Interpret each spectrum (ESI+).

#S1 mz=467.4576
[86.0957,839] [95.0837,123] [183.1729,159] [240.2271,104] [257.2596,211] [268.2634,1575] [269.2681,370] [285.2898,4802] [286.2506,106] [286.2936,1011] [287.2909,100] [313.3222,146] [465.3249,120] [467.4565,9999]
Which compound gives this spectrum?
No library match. Ranked ion formulas (unconfirmed): C29H59N2O2+ (score 0.35, explains 41%). Fragments with one fitting formula: 86.0957 C5H12N+. Observed at 8.1 min.

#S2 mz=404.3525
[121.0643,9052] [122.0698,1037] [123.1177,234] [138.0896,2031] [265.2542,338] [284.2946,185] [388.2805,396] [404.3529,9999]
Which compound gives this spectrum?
The ion is C26H46NO2+. This scan alone may not settle the call. Observed at 7.9 min.
Peak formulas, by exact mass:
  404.3529 C26H46NO2+ precursor
  121.0643 C8H9O+

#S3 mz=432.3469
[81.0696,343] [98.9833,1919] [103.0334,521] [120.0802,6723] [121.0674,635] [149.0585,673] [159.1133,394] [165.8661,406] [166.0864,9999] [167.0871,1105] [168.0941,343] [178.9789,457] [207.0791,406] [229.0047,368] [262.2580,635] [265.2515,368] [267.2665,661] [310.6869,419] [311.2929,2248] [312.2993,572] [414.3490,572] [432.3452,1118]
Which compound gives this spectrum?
The ion is C27H46NO3+. This scan alone may not settle the call. Observed at 8.1 min.
Peak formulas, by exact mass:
  432.3452 C27H46NO3+ precursor
  311.2929 C20H39O2+
  166.0864 C9H12NO2+
  149.0585 C9H9O2+
  120.0802 C8H10N+

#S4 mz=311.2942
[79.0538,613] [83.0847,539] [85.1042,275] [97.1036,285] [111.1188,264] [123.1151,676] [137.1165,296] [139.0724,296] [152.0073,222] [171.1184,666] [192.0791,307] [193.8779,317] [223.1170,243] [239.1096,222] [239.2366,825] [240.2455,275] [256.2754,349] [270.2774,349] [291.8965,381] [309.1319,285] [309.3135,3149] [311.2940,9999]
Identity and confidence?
Tentative composition C20H39O2+. Observed at 8.1 min.

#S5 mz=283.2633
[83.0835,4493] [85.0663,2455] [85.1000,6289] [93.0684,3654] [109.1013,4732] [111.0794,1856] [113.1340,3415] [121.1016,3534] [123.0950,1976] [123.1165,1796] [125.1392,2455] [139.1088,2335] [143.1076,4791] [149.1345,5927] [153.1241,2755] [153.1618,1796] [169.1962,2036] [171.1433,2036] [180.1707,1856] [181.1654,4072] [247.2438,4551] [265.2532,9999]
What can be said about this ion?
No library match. No confident formula. Precursor loses H2O to 265.2532. Fragments with one fitting formula: 123.1165 C9H15+, 109.1013 C8H13+. Observed at 8.1 min.

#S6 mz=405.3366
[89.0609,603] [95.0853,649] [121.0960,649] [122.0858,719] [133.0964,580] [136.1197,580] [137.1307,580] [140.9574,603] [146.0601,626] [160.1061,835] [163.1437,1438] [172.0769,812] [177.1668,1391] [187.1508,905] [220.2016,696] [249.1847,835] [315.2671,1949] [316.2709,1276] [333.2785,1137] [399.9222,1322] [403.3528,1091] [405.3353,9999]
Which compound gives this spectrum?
Tentative composition C26H45O3+. Observed at 8.1 min.

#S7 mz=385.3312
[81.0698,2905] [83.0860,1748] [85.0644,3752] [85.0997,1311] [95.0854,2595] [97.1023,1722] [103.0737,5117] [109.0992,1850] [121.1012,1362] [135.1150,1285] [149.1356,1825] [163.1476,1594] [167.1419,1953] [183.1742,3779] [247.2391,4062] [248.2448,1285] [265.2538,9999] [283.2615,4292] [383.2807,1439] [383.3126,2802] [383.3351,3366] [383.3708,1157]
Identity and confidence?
Tentative composition C23H45O4+. The call may need more than this one scan. Observed at 8.1 min.

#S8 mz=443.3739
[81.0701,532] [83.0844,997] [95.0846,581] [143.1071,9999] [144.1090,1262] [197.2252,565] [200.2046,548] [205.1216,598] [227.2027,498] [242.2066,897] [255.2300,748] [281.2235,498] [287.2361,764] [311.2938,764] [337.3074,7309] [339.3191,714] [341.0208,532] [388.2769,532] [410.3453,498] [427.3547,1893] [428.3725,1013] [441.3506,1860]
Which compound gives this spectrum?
Tentative composition C26H51O5+. This scan alone may not settle the call. Observed at 8.1 min.

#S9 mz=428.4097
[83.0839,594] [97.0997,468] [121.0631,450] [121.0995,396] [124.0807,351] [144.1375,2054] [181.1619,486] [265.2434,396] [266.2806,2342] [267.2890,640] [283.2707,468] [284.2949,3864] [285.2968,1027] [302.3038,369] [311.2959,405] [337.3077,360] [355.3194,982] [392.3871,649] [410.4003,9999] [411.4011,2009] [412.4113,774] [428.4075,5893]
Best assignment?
The ion is C26H54NO3+. Observed at 8.0 min.

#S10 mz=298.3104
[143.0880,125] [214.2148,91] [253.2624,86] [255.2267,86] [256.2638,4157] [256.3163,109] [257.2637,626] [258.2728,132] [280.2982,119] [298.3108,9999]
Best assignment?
The ion is C19H40NO+. This scan alone may not settle the call. Observed at 8.0 min.

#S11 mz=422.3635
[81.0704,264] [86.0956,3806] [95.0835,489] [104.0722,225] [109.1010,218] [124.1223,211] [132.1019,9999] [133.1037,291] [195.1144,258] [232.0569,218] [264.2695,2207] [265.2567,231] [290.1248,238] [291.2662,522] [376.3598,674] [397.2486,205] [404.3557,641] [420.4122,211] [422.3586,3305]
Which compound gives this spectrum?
Likely formula C26H47NO3 ([M+H]+, ion C26H48NO3+). This scan alone may not settle the call. Observed at 7.9 min.
Peak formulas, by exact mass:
  422.3586 C26H48NO3+ precursor
  132.1019 C6H14NO2+
  86.0956 C5H12N+

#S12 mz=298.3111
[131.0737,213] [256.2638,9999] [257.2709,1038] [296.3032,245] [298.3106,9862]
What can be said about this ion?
Likely formula C19H39NO ([M+H]+, ion C19H40NO+). Observed at 8.0 min.
Peak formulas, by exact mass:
  298.3106 C19H40NO+ precursor
  256.2638 C16H34NO+

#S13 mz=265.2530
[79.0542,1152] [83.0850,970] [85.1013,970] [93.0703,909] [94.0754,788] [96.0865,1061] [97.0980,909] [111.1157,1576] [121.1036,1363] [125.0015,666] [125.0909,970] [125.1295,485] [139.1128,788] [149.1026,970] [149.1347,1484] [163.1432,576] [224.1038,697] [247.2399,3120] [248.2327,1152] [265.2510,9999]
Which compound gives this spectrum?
The ion is C18H33O+. Possibly formed in the source. Observed at 8.1 min.

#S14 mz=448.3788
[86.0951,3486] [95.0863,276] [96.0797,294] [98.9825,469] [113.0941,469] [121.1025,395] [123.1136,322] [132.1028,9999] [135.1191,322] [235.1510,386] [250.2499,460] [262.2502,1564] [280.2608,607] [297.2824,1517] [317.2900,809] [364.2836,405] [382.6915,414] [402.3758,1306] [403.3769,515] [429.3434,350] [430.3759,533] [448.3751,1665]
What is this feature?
The ion is C28H50NO3+. Observed at 7.9 min.

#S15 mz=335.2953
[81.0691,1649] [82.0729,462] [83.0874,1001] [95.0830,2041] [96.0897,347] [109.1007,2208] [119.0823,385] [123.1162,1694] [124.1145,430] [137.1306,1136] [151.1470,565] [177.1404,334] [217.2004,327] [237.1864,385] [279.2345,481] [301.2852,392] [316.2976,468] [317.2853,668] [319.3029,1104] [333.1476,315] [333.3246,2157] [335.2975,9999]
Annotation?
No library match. No confident formula. Fragments with one fitting formula: 123.1162 C9H15+, 109.1007 C8H13+, 81.0691 C6H9+. Observed at 8.0 min.

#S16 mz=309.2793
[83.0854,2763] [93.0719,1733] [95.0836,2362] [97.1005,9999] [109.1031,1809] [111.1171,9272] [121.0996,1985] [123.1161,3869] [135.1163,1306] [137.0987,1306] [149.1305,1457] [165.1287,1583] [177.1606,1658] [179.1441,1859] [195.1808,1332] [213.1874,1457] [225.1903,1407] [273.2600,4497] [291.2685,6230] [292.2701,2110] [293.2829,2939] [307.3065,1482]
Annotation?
The ion is C20H37O2+. Observed at 7.9 min.

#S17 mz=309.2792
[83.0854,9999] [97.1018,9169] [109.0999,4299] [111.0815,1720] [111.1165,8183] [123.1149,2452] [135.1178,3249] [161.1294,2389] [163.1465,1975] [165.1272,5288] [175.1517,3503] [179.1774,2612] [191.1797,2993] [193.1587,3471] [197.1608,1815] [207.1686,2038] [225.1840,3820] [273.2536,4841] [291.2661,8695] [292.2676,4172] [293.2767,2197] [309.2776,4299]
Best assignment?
The ion is C20H37O2+. This scan alone may not settle the call. Observed at 7.9 min.

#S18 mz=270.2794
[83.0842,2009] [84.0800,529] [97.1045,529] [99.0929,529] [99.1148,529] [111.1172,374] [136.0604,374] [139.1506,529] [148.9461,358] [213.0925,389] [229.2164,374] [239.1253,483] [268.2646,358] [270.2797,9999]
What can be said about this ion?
The ion is C17H36NO+. This scan alone may not settle the call. Observed at 8.1 min.

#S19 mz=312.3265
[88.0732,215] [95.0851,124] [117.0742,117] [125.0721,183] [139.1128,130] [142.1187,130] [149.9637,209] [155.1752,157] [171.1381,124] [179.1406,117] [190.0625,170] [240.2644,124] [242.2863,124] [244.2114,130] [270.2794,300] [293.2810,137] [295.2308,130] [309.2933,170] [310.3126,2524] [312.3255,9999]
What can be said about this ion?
The ion is C20H42NO+. This scan alone may not settle the call. Observed at 8.1 min.

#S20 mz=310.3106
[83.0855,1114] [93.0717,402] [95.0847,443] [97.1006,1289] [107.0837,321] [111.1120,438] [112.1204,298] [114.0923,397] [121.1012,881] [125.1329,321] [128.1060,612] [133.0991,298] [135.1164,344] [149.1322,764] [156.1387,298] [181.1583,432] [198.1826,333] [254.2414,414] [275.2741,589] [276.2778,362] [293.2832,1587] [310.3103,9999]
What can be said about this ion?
Likely the lipid FA 20:1 amide (C20H39NO, [M+H]+). Observed at 7.9 min.

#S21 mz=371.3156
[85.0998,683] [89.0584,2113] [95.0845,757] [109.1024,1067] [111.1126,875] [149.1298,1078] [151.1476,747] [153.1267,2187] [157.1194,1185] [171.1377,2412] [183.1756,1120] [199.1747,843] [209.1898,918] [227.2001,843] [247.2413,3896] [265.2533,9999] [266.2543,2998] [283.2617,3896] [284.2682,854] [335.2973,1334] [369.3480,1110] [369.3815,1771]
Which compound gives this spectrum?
Tentative composition C22H43O4+. This scan alone may not settle the call. Observed at 7.9 min.

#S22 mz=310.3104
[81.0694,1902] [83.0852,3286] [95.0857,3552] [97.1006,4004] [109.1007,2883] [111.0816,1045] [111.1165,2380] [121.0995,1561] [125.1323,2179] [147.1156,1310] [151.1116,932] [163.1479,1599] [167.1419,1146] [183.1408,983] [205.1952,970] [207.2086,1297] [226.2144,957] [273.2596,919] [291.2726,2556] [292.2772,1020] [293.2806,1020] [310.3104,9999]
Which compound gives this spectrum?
A weak lead: FA 20:1 amide, C20H39NO, [M+H]+. Observed at 8.0 min.
Peak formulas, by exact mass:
  310.3104 C20H40NO+ precursor
  167.1419 C11H19O+
  163.1479 C12H19+
  151.1116 C10H15O+
  147.1156 C11H15+
  125.1323 C9H17+
  111.1165 C8H15+
  109.1007 C8H13+
  97.1006 C7H13+
  95.0857 C7H11+
  83.0852 C6H11+
  81.0694 C6H9+

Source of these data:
Sample origin: Homo sapiens
Mass spectrometer: maXis
Study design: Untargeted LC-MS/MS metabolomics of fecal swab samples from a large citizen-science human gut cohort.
Clinical group: unhealthy (not otherwise specified)
Material: feces
Extract: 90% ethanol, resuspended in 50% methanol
Title: AmericanGut3K dataset
Accession: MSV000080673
